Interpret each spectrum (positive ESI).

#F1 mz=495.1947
70.0660 66 C4H8N+
72.0816 9 C4H10N+
84.0815 21 C5H10N+
86.0608 9 C4H8NO+
86.0972 10 C5H12N+
110.0718 12 C5H8N3+
116.0711 18 C5H10NO2+
130.0867 9 C6H12NO2+
147.0590 53 C5H11N2OS+
149.0747 40 C5H13N2OS+
181.0473 7
199.0543 12
205.0470 16
217.0647 44
222.0735 17
251.0526 9
268.0791 100
347.1215 27
348.1050 31
365.1320 81 C13H25N4O4S2+
380.1319 10 C14H26N3O5S2+
477.1847 17 C19H33N4O6S2+ loss of H2O
Interpretation: C19H35N4O7S2+; most likely C19H34N4O7S2 as [M+H]+. No structure assigned. Retention 8.0 min.
Ranked candidates for C19H34N4O7S2 [M+H]+: 13% CC(C)(CO)C(O)C(=O)NCCC(=O)NCCSSCC(N)C(=O)N1CCCC1C(=O)O (in silico); 87% not listed

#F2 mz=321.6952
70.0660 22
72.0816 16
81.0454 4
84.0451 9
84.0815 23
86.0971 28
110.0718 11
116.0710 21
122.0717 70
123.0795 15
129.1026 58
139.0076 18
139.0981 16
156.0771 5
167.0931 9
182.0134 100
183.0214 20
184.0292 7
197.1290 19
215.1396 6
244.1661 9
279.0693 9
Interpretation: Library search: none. No formula scored well. Fragments with one fitting formula: 116.0710 C5H10NO2+, 86.0971 C5H12N+, 84.0815 C5H10N+, 84.0451 C4H6NO+, 72.0816 C4H10N+, 70.0660 C4H8N+. Commonly read as 86.0971 (leucine or isoleucine immonium), 84.0815 (lysine or pipecolate immonium), 70.0660 (proline immonium), though other structures fit. Retention 8.0 min.

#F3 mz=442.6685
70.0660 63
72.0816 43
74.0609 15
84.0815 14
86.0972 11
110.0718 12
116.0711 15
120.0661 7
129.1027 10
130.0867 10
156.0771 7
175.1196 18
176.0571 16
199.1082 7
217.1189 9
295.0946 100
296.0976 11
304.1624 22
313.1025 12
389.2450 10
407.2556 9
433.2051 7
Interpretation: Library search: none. No formula scored well. Fragments with one fitting formula: 156.0771 C6H10N3O2+, 120.0661 C4H10NO3+, 116.0711 C5H10NO2+, 86.0972 C5H12N+, 84.0815 C5H10N+, 74.0609 C3H8NO+, 72.0816 C4H10N+, 70.0660 C4H8N+. Commonly read as 70.0660 (proline immonium), though other structures fit. Retention 8.0 min.

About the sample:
Source: Mus musculus
Acquired on: Q-Exactive
Study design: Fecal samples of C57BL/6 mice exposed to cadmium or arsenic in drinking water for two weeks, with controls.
Time: 2 weeks exposure
Material: feces
Method: nanoLC Q-Exactive positive DDA
Strain: C57BL/6
Medium: drinking water
Data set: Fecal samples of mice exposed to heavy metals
